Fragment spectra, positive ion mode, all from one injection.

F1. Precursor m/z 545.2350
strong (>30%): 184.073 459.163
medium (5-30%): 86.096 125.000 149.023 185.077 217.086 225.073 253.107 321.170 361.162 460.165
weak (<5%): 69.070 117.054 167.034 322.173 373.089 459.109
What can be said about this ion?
Small ions: 86.096 C5H12N+. Ranked ion formulas (unconfirmed): C25H41N2O7S2+ 0.10. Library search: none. Retention time: 1051 s.

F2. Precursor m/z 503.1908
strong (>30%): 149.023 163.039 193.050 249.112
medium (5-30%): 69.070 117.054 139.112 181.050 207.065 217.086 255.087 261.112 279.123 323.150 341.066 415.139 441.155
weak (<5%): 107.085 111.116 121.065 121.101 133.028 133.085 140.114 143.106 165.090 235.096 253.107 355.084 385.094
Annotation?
Ranked ion formulas (unconfirmed): C26H31O10+ 0.88. Assuming C26H31O10+: fragments: 441.155 C24H25O8+, 415.139 C22H23O8+, 341.066 C18H13O7+, 279.123 C15H19O5+, 261.112 C15H17O4+, 255.087 C12H15O6+, 249.112 C14H17O4+, 217.086 C13H13O3+, 207.065 C11H11O4+, 193.050 C10H9O4+, 181.050 C9H9O4+, 163.039 C9H7O3+, 149.023 C8H5O3+, 139.112 C9H15O+, 117.054 C5H9O3+, 69.070 C5H9+. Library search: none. Retention time: 1047 s.

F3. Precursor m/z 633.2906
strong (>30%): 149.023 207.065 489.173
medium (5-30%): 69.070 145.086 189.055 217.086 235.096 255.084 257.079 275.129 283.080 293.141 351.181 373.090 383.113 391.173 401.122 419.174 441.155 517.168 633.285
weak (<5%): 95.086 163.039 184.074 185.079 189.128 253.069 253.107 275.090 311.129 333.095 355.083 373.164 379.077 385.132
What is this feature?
Ion formula probably C33H45O12+. Retention time: 1083 s.
Assigned peaks: 69.070 C5H9+ | 145.086 C7H13O3+ | 149.023 C8H5O3+ | 163.039 C9H7O3+ | 189.055 C11H9O3+ | 189.128 C13H17O+ | 207.065 C11H11O4+ | 217.086 C13H13O3+ | 235.096 C13H15O4+ | 253.107 C13H17O5+ | 275.129 C16H19O4+ | 351.181 C19H27O6+ | 383.113 C21H19O7+ | 401.122 C21H21O8+ | 441.155 C24H25O8+ | 633.285 C33H45O12+ precursor

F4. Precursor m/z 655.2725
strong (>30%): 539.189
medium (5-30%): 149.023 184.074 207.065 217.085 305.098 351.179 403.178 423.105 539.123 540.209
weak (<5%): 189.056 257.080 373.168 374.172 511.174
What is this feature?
Likely formula C33H44O12 ([M+Na]+, ion C33H44NaO12+). A better scan would help confirm this. Retention time: 1094 s.
Assigned peaks: 149.023 C8H5O3+ | 207.065 C11H11O4+ | 217.085 C13H13O3+ | 351.179 C17H28NaO6+ | 423.105 C21H20NaO8+ | 539.189 C27H32NaO10+

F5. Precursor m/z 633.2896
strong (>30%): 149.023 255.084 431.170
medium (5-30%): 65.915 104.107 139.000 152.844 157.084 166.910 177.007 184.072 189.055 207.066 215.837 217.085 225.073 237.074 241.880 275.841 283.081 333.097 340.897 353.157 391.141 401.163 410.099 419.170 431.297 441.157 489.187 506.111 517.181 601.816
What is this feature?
Ion formula probably C33H45O12+. Another ion of the same compound would help confirm this. Retention time: 1093 s.

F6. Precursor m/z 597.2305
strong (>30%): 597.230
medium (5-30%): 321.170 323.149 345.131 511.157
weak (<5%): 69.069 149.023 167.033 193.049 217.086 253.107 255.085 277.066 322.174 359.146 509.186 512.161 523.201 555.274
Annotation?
Likely formula C30H38O11 ([M+Na]+, ion C30H38NaO11+). Another ion of the same compound would help confirm this. Retention time: 1046 s.
Assigned peaks: 69.069 C5H9+ | 149.023 C8H5O3+ | 167.033 C8H7O4+ | 193.049 C10H9O4+ | 217.086 C13H13O3+ | 253.107 C13H17O5+ | 321.170 C18H25O5+ | 323.149 C17H23O6+ | 345.131 C17H22NaO6+ | 359.146 C18H24NaO6+ | 511.157 C25H28NaO10+ loss of C5H10O | 597.230 C30H38NaO11+ precursor

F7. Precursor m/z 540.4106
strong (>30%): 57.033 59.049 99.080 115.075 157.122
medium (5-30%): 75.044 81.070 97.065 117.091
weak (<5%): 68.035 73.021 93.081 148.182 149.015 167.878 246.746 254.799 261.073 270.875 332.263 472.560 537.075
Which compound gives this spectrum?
Likely formula C27H54O9 ([M+NH4]+, ion C27H58NO9+). Class: Organooxygen compounds. Retention time: 1069 s.
Assigned peaks: 57.033 C3H5O+ | 59.049 C3H7O+ | 75.044 C3H7O2+ | 81.070 C6H9+ | 97.065 C6H9O+ | 99.080 C6H11O+ | 115.075 C6H11O2+ | 117.091 C6H13O2+ | 157.122 C9H17O2+
Structure candidates for C27H54O9 [M+NH4]+, most likely first: C=CCOCC(C)OCC(C)OCC(C)OCC(C)OCC(C)OCC(C)OCC(C)OCC(C)O (in silico) 19% | C=CCOC(C)COC(C)COC(C)COC(C)COC(C)COC(C)COC(C)COC(C)CO (in silico) 3% | not listed 78%

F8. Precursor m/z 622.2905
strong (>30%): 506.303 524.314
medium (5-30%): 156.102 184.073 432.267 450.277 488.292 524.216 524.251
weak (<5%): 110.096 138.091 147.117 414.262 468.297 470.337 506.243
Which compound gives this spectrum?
Losses from the precursor: H3PO4 to 524.314. Small ions: 156.102 C8H14NO2+. No formula scored well. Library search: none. Retention time: 1087 s.

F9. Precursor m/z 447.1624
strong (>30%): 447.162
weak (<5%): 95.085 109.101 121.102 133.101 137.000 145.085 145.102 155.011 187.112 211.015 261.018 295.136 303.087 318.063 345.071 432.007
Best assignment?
Composition C21H28NaO9+; not identified further. A better scan would help confirm this. Retention time: 1074 s.
Assigned peaks: 95.085 C7H11+ | 109.101 C8H13+ | 121.102 C9H13+ | 133.101 C10H13+ | 145.085 C7H13O3+ | 145.102 C11H13+ | 187.112 C13H15O+ | 303.087 C16H15O6+ | 447.162 C21H28NaO9+ precursor

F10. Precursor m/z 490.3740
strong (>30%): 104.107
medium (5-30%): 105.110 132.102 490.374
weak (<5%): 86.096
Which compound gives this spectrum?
Likely LDGCC 16:0, CCCCCCCCCCCCCCCC(=O)OCC(O)COC(OCC[N+](C)(C)C)C(=O)[O-] or a close isomer (C26H51NO7, [M+H]+). Retention time: 1065 s.
Assigned peaks: 104.107 C5H14NO+ | 132.102 C6H14NO2+ | 490.374 C26H52NO7+ precursor
Structure candidates for C26H51NO7 [M+H]+, most likely first: LDGCC 16:0, CCCCCCCCCCCCCCCC(=O)OCC(O)COC(OCC[N+](C)(C)C)C(=O)[O-] 84% | not listed 16%

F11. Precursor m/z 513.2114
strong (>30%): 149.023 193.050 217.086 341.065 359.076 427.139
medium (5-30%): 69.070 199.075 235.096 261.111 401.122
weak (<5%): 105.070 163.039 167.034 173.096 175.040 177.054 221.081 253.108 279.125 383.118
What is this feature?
Ion formula probably C28H33O9+. Retention time: 1048 s.
Assigned peaks: 69.070 C5H9+ | 149.023 C8H5O3+ | 193.050 C10H9O4+ | 199.075 C13H11O2+ | 217.086 C13H13O3+ | 235.096 C13H15O4+ | 341.065 C18H13O7+ | 359.076 C18H15O8+ | 401.122 C21H21O8+ | 427.139 C23H23O8+ loss of C5H10O

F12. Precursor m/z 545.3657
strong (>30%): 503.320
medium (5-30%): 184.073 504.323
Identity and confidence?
Likely formula C27H54O9 ([M+Na]+, ion C27H54NaO9+). Class: Organooxygen compounds. Another ion of the same compound would help confirm this. Retention time: 1065 s.
Assigned peaks: 184.073 C9H12O4+• | 503.320 C24H48NaO9+ loss of C3H6

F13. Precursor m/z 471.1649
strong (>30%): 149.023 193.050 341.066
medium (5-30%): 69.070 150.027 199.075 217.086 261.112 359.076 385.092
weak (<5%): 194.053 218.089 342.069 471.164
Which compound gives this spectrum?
Ion formula probably C25H27O9+. Possibly formed in the source. Retention time: 1092 s.
Assigned peaks: 69.070 C5H9+ | 149.023 C8H5O3+ | 193.050 C10H9O4+ | 199.075 C13H11O2+ | 217.086 C13H13O3+ | 261.112 C15H17O4+ | 341.066 C18H13O7+ | 359.076 C18H15O8+ | 385.092 C20H17O8+ loss of C5H10O | 471.164 C25H27O9+ precursor

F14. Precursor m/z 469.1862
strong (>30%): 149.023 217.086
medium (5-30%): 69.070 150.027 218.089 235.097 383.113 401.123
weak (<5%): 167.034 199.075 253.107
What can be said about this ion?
Ion formula probably C26H29O8+. Retention time: 1042 s.
Assigned peaks: 69.070 C5H9+ | 149.023 C8H5O3+ | 217.086 C13H13O3+ | 235.097 C13H15O4+ | 383.113 C21H19O7+ loss of C5H10O | 401.123 C21H21O8+ loss of C5H8

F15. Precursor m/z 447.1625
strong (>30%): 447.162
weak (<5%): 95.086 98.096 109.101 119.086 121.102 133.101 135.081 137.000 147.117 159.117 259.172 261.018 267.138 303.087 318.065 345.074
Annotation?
Composition C21H28NaO9+; not identified further. A better scan would help confirm this. Retention time: 1076 s.
Assigned peaks: 95.086 C7H11+ | 109.101 C8H13+ | 119.086 C9H11+ | 121.102 C9H13+ | 133.101 C10H13+ | 135.081 C9H11O+ | 147.117 C11H15+ | 159.117 C12H15+ | 267.138 C18H19O2+ | 303.087 C16H15O6+ | 447.162 C21H28NaO9+ precursor

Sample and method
Source given for the study: environmental samples
Acquired on: Q Exactive
Preparation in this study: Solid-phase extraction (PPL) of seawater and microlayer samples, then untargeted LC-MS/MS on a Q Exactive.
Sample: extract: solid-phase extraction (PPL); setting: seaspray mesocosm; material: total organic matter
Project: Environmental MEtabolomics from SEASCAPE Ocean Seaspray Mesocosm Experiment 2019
